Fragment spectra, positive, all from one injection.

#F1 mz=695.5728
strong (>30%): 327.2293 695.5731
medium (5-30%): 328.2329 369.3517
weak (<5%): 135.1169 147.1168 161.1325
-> Likely the lipid CE 20:4 (C47H76O2, [M+Na]+). Observed at 72.3 min.
Peak formulas, by exact mass: 327.2293 C20H32NaO2+ | 369.3517 C27H45+ | 695.5731 precursor

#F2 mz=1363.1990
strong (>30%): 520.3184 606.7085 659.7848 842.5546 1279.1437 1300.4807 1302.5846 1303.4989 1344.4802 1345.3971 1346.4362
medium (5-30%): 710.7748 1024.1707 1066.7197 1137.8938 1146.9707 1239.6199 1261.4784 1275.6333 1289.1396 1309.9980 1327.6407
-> Tentative composition C94H156NO4+. Another ion of the same compound would help confirm this. Observed at 72.4 min.

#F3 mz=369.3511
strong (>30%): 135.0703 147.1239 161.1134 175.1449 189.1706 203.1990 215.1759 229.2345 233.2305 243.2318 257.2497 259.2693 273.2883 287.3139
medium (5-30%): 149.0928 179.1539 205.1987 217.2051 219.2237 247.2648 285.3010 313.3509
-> The ion is C27H45+. A better scan would help confirm this. Much of the strong signal is not assigned to this ion. Observed at 72.6 min.

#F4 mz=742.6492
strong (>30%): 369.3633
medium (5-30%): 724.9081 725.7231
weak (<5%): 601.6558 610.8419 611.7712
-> Tentative composition C51H84NO2+. A better scan would help confirm this. Observed at 72.6 min.

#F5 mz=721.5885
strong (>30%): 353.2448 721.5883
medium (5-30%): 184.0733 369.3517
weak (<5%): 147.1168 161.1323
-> A weak lead: CE 22:5, C49H78O2, [M+Na]+. Observed at 72.6 min.
Peak formulas, by exact mass: 353.2448 C22H34NaO2+ | 369.3517 C27H45+ | 721.5883 precursor

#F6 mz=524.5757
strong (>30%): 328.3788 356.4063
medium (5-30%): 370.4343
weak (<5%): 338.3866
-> The ion is C35H74NO+. A better scan would help confirm this. Much of the strong signal is not assigned to this ion. Observed at 72.6 min.

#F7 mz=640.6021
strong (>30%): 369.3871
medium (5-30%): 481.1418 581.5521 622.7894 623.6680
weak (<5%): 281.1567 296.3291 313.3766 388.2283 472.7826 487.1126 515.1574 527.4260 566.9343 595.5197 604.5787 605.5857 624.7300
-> Tentative composition C43H78NO2+. A better scan would help confirm this. Much of the strong signal is not assigned to this ion. Observed at 72.7 min.

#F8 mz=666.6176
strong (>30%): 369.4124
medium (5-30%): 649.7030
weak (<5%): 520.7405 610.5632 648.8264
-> The ion is C45H80NO2+. A better scan would help confirm this. Observed at 72.7 min.

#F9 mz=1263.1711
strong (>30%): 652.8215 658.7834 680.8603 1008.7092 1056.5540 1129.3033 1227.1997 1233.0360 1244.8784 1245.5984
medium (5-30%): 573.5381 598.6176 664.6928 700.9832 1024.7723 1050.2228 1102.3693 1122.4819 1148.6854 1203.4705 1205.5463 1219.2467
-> Tentative composition C86H152NO4+. Another ion of the same compound would help confirm this. Observed at 72.7 min.

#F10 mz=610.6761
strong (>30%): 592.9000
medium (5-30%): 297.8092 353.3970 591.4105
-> Likely inorganic or metal-containing ion. Observed at 72.8 min.

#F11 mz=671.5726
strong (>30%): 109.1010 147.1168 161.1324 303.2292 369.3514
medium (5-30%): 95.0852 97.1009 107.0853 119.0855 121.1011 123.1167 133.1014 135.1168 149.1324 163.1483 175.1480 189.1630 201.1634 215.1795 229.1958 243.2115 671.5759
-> A weak lead: CE 18:2, C45H76O2, [M+Na]+. Observed at 72.9 min.
Peak formulas, by exact mass: 95.0852 C7H11+ | 97.1009 C7H13+ | 107.0853 C8H11+ | 109.1010 C8H13+ | 119.0855 C9H11+ | 121.1011 C9H13+ | 123.1167 C9H15+ | 133.1014 C10H13+ | 135.1168 C10H15+ | 147.1168 C11H15+ | 149.1324 C11H17+ | 161.1324 C12H17+ | 163.1483 C12H19+ | 175.1480 C13H19+ | 189.1630 C14H21+ | 201.1634 C15H21+ | 215.1795 C16H23+ | 229.1958 C17H25+ | 243.2115 C18H27+ | 303.2292 C18H32NaO2+ | 369.3514 C27H45+ | 671.5759 precursor

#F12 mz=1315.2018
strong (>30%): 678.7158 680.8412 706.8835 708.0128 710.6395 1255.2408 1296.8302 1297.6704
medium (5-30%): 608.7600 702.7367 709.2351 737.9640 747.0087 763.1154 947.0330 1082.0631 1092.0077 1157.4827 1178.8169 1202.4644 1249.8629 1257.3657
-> The ion is C90H156NO4+. Another ion of the same compound would help confirm this. Observed at 72.9 min.

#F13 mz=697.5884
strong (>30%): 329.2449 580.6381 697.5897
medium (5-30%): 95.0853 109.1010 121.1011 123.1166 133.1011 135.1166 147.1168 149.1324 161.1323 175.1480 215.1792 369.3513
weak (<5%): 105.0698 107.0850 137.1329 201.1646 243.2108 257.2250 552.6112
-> Ion C47H78NaO2+, likely [M+Na]+ of C47H78O2; structure open. Observed at 73.0 min.
Peak formulas, by exact mass: 95.0853 C7H11+ | 105.0698 C8H9+ | 109.1010 C8H13+ | 121.1011 C9H13+ | 123.1166 C9H15+ | 133.1011 C10H13+ | 135.1166 C10H15+ | 137.1329 C10H17+ | 147.1168 C11H15+ | 149.1324 C11H17+ | 161.1323 C12H17+ | 175.1480 C13H19+ | 201.1646 C15H21+ | 215.1792 C16H23+ | 243.2108 C18H27+ | 329.2449 C20H34NaO2+ | 369.3513 C27H45+ | 697.5897 precursor

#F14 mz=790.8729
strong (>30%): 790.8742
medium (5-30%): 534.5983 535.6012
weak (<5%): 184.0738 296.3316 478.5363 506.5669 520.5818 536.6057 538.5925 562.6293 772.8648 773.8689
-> Tentatively N,N-dioctadecyloctadecan-1-amine oxide, CCCCCCCCCCCCCCCCCC[N+]([O-])(CCCCCCCCCCCCCCCCCC)CCCCCCCCCCCCCCCCCC or a related isomer (C54H111NO, [M+H]+). Observed at 73.1 min.
Structure candidates for C54H111NO [M+H]+, most likely first: N,N-dioctadecyloctadecan-1-amine oxide, CCCCCCCCCCCCCCCCCC[N+]([O-])(CCCCCCCCCCCCCCCCCC)CCCCCCCCCCCCCCCCCC, p=60% | something else, p=40%
Peak formulas, by exact mass: 296.3316 C20H42N+ | 478.5363 C33H68N+ | 506.5669 C35H72N+ | 520.5818 C36H74N+ | 534.5983 C37H76N+ | 538.5925 C36H76NO+ | 562.6293 C39H80N+ | 772.8648 C54H110N+ loss of H2O | 790.8742 precursor

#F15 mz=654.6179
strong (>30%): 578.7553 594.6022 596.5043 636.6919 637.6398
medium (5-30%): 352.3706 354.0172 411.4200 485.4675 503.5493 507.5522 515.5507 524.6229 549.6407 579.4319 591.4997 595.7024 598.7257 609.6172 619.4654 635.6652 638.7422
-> Likely inorganic or metal-containing ion. Observed at 73.1 min.

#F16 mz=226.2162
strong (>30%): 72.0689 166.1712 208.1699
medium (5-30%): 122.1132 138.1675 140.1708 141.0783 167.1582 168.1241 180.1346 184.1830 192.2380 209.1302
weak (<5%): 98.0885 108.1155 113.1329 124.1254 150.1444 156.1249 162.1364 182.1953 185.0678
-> Tentative composition C14H28NO+. Much of the strong signal is not assigned to this ion. Observed at 73.2 min.

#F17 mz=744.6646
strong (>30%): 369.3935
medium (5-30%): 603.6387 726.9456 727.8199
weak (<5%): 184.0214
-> Tentative composition C51H86NO2+. A better scan would help confirm this. Observed at 73.2 min.

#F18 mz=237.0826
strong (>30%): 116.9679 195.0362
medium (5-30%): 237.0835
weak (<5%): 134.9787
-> Reads as calcium adduct ion (CaC8H21O3S+). Observed at 73.2 min.

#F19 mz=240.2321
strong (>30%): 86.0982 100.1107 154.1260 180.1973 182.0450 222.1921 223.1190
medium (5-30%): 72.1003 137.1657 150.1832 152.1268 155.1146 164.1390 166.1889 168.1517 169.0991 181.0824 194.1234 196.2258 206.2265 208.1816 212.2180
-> Tentative composition C15H30NO+. Much of the strong signal is not assigned to this ion. Observed at 73.3 min.

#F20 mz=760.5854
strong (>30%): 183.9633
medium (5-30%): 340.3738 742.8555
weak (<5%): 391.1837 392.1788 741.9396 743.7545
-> Likely the lipid PC 34:1 (C42H82NO8P, [M+H]+). Observed at 73.3 min.
Peak formulas, by exact mass: 183.9633 C2H3NO7P+

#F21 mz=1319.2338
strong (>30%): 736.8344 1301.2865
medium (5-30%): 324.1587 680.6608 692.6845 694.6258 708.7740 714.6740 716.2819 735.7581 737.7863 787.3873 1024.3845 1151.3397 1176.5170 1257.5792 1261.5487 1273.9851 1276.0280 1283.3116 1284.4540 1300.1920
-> Tentative composition C90H160NO4+. Another ion of the same compound would help confirm this. Much of the strong signal is not assigned to this ion. Observed at 73.4 min.

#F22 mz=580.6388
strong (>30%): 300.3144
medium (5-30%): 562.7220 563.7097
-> Tentative composition C39H82NO+. Observed at 73.4 min.

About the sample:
Source: Homo sapiens
Instrument: LTQ Orbitrap Velos
Material: primary lung fibroblasts
Method: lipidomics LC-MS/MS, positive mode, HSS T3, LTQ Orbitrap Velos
Treatment: mock infection (no virus)
Time: 36 h
Title: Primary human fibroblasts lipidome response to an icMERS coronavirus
